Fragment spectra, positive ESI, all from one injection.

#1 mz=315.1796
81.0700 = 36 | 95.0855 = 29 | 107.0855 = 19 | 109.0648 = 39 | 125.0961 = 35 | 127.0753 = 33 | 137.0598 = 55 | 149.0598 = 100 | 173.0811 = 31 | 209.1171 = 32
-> Tentative formulas, best first: C16H27O6+, score 0.63. If C16H27O6+: assigned ions: 209.1171 C12H17O3+, 173.0811 C8H13O4+, 149.0598 C9H9O2+, 137.0598 C8H9O2+, 127.0753 C7H11O2+, 109.0648 C7H9O+, 107.0855 C8H11+, 95.0855 C7H11+, 81.0700 C6H9+. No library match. RT = 3.0 min

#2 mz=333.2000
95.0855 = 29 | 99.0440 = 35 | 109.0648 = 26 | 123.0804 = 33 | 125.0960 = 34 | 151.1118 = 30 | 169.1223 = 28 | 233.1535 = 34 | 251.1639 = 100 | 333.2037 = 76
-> Fragments with one fitting formula: 95.0855 C7H11+. No confident formula. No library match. RT = 2.9 min

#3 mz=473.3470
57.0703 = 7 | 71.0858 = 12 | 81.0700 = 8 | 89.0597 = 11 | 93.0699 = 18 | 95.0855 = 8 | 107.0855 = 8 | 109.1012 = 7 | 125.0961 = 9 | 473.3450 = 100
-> [M+Na]+ of C24H50O7; a weak lead is Hexaethylene glycol monododecyl ether, CCCCCCCCCCCCOCCOCCOCCOCCOCCOCCO or something close to it. Class: Organooxygen compounds. Another ion of the same compound would help confirm this. RT = 4.4 min.
Annotated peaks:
473.3450 = precursor
109.1012 = C8H13+
107.0855 = C8H11+
95.0855 = C7H11+
93.0699 = C7H9+
81.0700 = C6H9+
71.0858 = C5H11+
57.0703 = C4H9+

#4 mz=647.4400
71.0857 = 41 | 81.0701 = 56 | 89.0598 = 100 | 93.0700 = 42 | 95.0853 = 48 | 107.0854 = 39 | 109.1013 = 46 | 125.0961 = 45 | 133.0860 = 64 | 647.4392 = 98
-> Fragments with one fitting formula: 109.1013 C8H13+, 107.0854 C8H11+, 95.0853 C7H11+, 93.0700 C7H9+, 89.0598 C4H9O2+, 81.0701 C6H9+, 71.0857 C5H11+. No confident formula. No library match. RT = 5.1 min

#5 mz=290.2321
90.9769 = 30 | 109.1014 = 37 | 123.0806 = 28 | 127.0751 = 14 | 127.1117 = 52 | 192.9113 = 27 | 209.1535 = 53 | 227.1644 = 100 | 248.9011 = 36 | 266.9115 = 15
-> Ion formula probably C15H32NO4+. RT = 8.3 min.
Annotated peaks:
227.1644 = C13H23O3+ (C2H9NO lost)
209.1535 = C13H21O2+ (C2H11NO2 lost)
127.1117 = C8H15O+ (C7H17NO3 lost)
127.0751 = C7H11O2+ (C8H21NO2 lost)
109.1014 = C8H13+ (C7H19NO4 lost)

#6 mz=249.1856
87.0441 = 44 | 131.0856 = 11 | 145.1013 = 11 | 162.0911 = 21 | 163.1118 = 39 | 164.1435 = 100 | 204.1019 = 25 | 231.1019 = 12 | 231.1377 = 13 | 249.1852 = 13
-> Ion formula probably C16H25O2+. Another ion of the same compound would help confirm this. RT = 2.4 min

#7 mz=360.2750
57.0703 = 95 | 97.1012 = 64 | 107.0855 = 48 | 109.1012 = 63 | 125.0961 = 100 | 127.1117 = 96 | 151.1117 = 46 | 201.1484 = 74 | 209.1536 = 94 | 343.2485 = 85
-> Ion formula probably C19H38NO5+. RT = 3.8 min.
Annotated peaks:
343.2485 = C19H35O5+ (NH3 lost)
201.1484 = C11H21O3+ (C8H17NO2 lost)
151.1117 = C10H15O+
127.1117 = C8H15O+
109.1012 = C8H13+
107.0855 = C8H11+
97.1012 = C7H13+
57.0703 = C4H9+

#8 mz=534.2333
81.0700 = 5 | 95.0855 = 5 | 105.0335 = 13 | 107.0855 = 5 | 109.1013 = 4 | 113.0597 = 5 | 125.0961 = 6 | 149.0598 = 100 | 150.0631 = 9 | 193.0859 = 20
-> Ion C27H36NO10+, likely [M+NH4]+ of C27H32O10; structure open. Class: Benzene and substituted derivatives. RT = 4.0 min.
Annotated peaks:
193.0859 = C11H13O3+
149.0598 = C9H9O2+
113.0597 = C6H9O2+
109.1013 = C8H13+
107.0855 = C8H11+
105.0335 = C7H5O+
95.0855 = C7H11+
81.0700 = C6H9+
Chance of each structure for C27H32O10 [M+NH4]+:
O=C(CCCC(=O)OCCOCCOC(=O)c1ccccc1)OCCOCCOC(=O)c1ccccc1 (in silico) (0.17)
CC(CC(=O)OCCOCCOC(=O)c1ccccc1)C(=O)OCCOCCOC(=O)c1ccccc1 (in silico) (0.03)
not listed (0.80)

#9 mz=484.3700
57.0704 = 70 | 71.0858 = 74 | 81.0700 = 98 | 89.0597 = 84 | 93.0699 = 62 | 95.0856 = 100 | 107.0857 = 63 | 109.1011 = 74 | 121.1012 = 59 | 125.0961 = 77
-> Fragments with one fitting formula: 109.1011 C8H13+, 107.0857 C8H11+, 95.0856 C7H11+, 93.0699 C7H9+, 89.0597 C4H9O2+, 81.0700 C6H9+, 71.0858 C5H11+, 57.0704 C4H9+. No confident formula. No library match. RT = 4.9 min

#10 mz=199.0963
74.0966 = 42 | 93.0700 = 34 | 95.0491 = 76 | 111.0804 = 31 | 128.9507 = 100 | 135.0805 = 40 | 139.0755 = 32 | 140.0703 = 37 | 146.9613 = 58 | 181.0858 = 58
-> Ion C10H15O4+, likely [M+H]+ of C10H14O4; structure open. This scan alone may not settle the call. RT = 8.3 min.
Annotated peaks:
181.0858 = C10H13O3+ (H2O lost)
139.0755 = C8H11O2+ (C2H4O2 lost)
111.0804 = C7H11O+ (C3H4O3 lost)
95.0491 = C6H7O+ (C4H8O3 lost)
93.0700 = C7H9+ (C3H6O4 lost)
Chance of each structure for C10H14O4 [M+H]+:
1-(2-methyl-5-oxooxolan-2-yl)pentane-1,4-dione, CC(=O)CCC(=O)C1(C)CCC(=O)O1 (0.32)
2-(3-carboxy-2-hydroxypropyl)-3-methyl-2-cyclopentenone, CC1=C(CC(O)CC(=O)O)C(=O)CC1 (0.05)
Stagonolide d, CC1OC(=O)CCC(O)C=CC2OC12 (0.04)
not listed (0.59)

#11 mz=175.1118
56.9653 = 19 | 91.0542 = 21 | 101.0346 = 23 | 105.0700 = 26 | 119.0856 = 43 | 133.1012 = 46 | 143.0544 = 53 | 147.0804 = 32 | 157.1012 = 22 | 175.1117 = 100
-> The ion is C12H15O+. RT = 1.7 min.
Annotated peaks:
175.1117 = precursor
157.1012 = C12H13+ (H2O lost)
147.0804 = C10H11O+ (C2H4 lost)
119.0856 = C9H11+ (C3H4O lost)
105.0700 = C8H9+ (C4H6O lost)
91.0542 = C7H7+ (C5H8O lost)

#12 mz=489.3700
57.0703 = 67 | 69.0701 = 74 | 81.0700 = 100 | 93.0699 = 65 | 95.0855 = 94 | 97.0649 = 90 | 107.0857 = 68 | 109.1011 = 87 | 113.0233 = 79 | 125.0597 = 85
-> Fragments with one fitting formula: 113.0233 C5H5O3+, 109.1011 C8H13+, 107.0857 C8H11+, 95.0855 C7H11+, 93.0699 C7H9+, 81.0700 C6H9+, 69.0701 C5H9+, 57.0703 C4H9+. Tentative formulas, best first: C27H54O5P+, score 0.16; C26H53N2O4S+, score 0.11; C29H49N2O4+, score 0.11. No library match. RT = 5.0 min

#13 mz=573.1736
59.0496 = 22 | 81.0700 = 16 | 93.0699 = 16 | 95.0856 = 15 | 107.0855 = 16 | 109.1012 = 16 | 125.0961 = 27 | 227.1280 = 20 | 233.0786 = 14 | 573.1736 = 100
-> Ion C30H30NaO10+, likely [M+Na]+ of C30H30O10; structure open. This scan alone may not settle the call. RT = 4.2 min.
Annotated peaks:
573.1736 = precursor
233.0786 = C11H14NaO4+
227.1280 = C12H19O4+
109.1012 = C8H13+
107.0855 = C8H11+
95.0856 = C7H11+
93.0699 = C7H9+
81.0700 = C6H9+
59.0496 = C3H7O+
Chance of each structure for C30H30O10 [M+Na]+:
O=C(OCCOCCOC(=O)c1ccccc1C(=O)OCCOCCOC(=O)c1ccccc1)c1ccccc1 (in silico) (0.16)
not listed (0.84)

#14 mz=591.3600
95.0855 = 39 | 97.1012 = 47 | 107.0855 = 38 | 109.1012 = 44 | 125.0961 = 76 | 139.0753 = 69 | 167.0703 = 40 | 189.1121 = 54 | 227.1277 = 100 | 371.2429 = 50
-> Fragments with one fitting formula: 109.1012 C8H13+, 107.0855 C8H11+, 97.1012 C7H13+, 95.0855 C7H11+. No confident formula. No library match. RT = 4.0 min

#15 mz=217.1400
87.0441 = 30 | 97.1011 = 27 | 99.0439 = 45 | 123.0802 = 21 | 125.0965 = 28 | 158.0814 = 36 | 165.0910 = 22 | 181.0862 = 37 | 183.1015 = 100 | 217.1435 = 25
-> No confident formula. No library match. RT = 8.0 min

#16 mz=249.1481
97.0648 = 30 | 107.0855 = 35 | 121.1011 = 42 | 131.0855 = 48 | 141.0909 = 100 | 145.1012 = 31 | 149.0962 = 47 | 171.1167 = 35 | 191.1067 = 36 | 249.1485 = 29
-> Ion formula probably C13H22NaO3+. Another ion of the same compound would help confirm this. RT = 2.0 min.
Annotated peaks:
249.1485 = precursor
171.1167 = C13H15+ (H7NaO3 lost)
145.1012 = C11H13+ (C2H9NaO3 lost)
141.0909 = C8H13O2+ (C5H9NaO lost)
131.0855 = C10H11+ (C3H11NaO3 lost)
107.0855 = C8H11+ (C5H11NaO3 lost)
97.0648 = C6H9O+ (C7H13NaO2 lost)

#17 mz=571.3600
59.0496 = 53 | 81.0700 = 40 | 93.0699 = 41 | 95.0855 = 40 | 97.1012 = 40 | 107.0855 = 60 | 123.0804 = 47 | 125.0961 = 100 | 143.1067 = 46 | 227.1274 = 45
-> Ion formula probably C34H51O7+. RT = 3.5 min.
Annotated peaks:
227.1274 = C12H19O4+
143.1067 = C8H15O2+
107.0855 = C8H11+
97.1012 = C7H13+
95.0855 = C7H11+
93.0699 = C7H9+
81.0700 = C6H9+
59.0496 = C3H7O+
Chance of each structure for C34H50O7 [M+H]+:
carbenoxolone, CC1(C(=O)O)CCC2(C)CCC3(C)C(=CC(=O)C4C5(C)CCC(OC(=O)CCC(=O)O)C(C)(C)C5CCC43C)C2C1 (0.34)
not listed (0.66)

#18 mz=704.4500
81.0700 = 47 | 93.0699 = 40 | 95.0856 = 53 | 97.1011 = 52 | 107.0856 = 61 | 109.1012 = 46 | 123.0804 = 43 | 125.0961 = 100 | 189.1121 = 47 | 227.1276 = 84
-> Fragments with one fitting formula: 109.1012 C8H13+, 107.0856 C8H11+, 97.1011 C7H13+, 95.0856 C7H11+, 93.0699 C7H9+, 81.0700 C6H9+. Tentative formulas, best first: C36H67NO10P+, score 0.19. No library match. RT = 4.1 min

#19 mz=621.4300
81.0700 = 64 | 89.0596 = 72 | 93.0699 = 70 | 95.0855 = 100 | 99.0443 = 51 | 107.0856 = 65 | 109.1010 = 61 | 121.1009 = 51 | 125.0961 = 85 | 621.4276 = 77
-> Fragments with one fitting formula: 109.1010 C8H13+, 107.0856 C8H11+, 95.0855 C7H11+, 93.0699 C7H9+, 89.0596 C4H9O2+, 81.0700 C6H9+. No confident formula. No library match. RT = 5.0 min

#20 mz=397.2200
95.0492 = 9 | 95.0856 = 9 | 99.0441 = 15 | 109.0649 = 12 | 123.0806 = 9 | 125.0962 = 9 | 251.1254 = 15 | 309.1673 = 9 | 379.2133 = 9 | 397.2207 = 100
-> Ion formula probably C19H34NaO7+. The call may need more than this one scan. RT = 2.1 min.
Annotated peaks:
397.2207 = precursor
251.1254 = C12H20NaO4+ (C7H14O3 lost)
109.0649 = C7H9O+
99.0441 = C5H7O2+
95.0856 = C7H11+
95.0492 = C6H7O+

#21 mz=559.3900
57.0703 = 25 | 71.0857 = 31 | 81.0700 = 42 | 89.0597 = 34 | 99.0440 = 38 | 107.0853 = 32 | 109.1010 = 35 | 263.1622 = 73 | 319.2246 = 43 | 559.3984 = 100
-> Fragments with one fitting formula: 109.1010 C8H13+, 107.0853 C8H11+, 89.0597 C4H9O2+, 81.0700 C6H9+, 71.0857 C5H11+, 57.0703 C4H9+. No confident formula. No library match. RT = 5.5 min

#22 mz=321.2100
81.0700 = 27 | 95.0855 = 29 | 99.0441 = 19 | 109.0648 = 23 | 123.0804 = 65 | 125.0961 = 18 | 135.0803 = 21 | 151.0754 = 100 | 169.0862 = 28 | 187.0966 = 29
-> Fragments with one fitting formula: 95.0855 C7H11+, 81.0700 C6H9+. Tentative formulas, best first: C16H33O4S+, score 0.49. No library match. RT = 3.1 min

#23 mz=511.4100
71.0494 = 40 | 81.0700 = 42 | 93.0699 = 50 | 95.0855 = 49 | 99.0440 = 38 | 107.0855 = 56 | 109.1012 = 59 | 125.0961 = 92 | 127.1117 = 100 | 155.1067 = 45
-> Fragments with one fitting formula: 109.1012 C8H13+, 107.0855 C8H11+, 95.0855 C7H11+, 93.0699 C7H9+, 81.0700 C6H9+. Tentative formulas, best first: C29H55N2O5+, score 0.30; C34H55O3+, score 0.08. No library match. RT = 4.0 min

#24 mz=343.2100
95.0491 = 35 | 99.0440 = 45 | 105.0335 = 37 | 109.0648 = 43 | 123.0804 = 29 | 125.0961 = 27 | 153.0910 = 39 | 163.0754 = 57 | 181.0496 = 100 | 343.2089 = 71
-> Ion C18H31O6+, likely [M+H]+ of C18H30O6; structure open. RT = 1.9 min.
Annotated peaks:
343.2089 = precursor
181.0496 = C9H9O4+ (C9H22O2 lost)
163.0754 = C10H11O2+ (C8H20O4 lost)
109.0648 = C7H9O+
105.0335 = C7H5O+
99.0440 = C5H7O2+
95.0491 = C6H7O+

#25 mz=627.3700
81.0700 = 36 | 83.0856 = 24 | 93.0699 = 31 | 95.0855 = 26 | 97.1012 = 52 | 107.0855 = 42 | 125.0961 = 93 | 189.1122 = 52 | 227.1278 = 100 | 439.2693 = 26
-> Fragments with one fitting formula: 107.0855 C8H11+, 97.1012 C7H13+, 95.0855 C7H11+, 93.0699 C7H9+, 83.0856 C6H11+, 81.0700 C6H9+. Tentative formulas, best first: C33H55O11+, score 0.10. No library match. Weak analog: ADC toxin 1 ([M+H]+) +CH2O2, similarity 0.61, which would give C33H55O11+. RT = 3.8 min

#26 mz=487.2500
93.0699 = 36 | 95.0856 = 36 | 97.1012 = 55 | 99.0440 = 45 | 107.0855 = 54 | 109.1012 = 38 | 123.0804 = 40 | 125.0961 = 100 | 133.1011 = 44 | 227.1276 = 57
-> Ion formula probably C24H39O10+. RT = 2.9 min.
Annotated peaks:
227.1276 = C12H19O4+
109.1012 = C8H13+
107.0855 = C8H11+
99.0440 = C5H7O2+
97.1012 = C7H13+
95.0856 = C7H11+
93.0699 = C7H9+

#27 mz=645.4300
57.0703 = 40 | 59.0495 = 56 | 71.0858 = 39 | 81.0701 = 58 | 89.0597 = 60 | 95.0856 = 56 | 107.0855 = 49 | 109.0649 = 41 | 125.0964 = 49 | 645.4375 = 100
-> Fragments with one fitting formula: 107.0855 C8H11+, 95.0856 C7H11+, 89.0597 C4H9O2+, 81.0701 C6H9+, 71.0858 C5H11+, 59.0495 C3H7O+, 57.0703 C4H9+. No confident formula. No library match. RT = 5.1 min

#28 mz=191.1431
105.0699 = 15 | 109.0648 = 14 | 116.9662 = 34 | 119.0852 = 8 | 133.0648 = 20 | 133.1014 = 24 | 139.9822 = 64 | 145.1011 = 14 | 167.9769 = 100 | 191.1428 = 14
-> The ion is C13H19O+. Some main peaks are unassigned, so the spectrum may be mixed. RT = 8.8 min

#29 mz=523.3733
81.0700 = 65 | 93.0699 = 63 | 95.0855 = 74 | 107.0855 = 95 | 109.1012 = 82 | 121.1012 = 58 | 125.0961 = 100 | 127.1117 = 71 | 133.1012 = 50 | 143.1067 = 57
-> Fragments with one fitting formula: 109.1012 C8H13+, 107.0855 C8H11+, 95.0855 C7H11+, 93.0699 C7H9+, 81.0700 C6H9+. Tentative formulas, best first: C29H51N2O6+, score 0.20. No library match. RT = 4.0 min

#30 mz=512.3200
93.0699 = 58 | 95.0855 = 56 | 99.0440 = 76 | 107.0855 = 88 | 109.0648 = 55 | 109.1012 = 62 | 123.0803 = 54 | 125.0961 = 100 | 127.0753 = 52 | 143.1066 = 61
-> Ion C27H46NO8+, likely [M+NH4]+ of C27H42O8; structure open. This scan alone may not settle the call. RT = 3.3 min.
Annotated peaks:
143.1066 = C8H15O2+
127.0753 = C7H11O2+
109.1012 = C8H13+
109.0648 = C7H9O+
107.0855 = C8H11+
99.0440 = C5H7O2+
95.0855 = C7H11+
93.0699 = C7H9+

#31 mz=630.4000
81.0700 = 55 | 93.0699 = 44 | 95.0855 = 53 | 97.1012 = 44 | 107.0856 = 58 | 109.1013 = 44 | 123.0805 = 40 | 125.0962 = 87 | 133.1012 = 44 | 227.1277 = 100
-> Fragments with one fitting formula: 109.1013 C8H13+, 107.0856 C8H11+, 97.1012 C7H13+, 95.0855 C7H11+, 93.0699 C7H9+, 81.0700 C6H9+. Tentative formulas, best first: C36H56NO8+, score 0.20. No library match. RT = 3.9 min

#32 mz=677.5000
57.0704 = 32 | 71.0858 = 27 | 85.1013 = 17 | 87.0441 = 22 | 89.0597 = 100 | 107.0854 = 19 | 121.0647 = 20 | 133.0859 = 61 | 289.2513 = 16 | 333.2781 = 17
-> Fragments with one fitting formula: 107.0854 C8H11+, 89.0597 C4H9O2+, 87.0441 C4H7O2+, 85.1013 C6H13+, 71.0858 C5H11+, 57.0704 C4H9+. Tentative formulas, best first: C40H69O8+, score 0.17. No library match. RT = 4.9 min

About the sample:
Source: Homo sapiens
Mass spectrometer: Q Exactive
Time: day 3
Extract: ethanol-water (9:1)
Method: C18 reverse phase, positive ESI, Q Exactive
Material: oral cavity swab
Keywords: SEED, untargeted metabolomics, fecal
Accession: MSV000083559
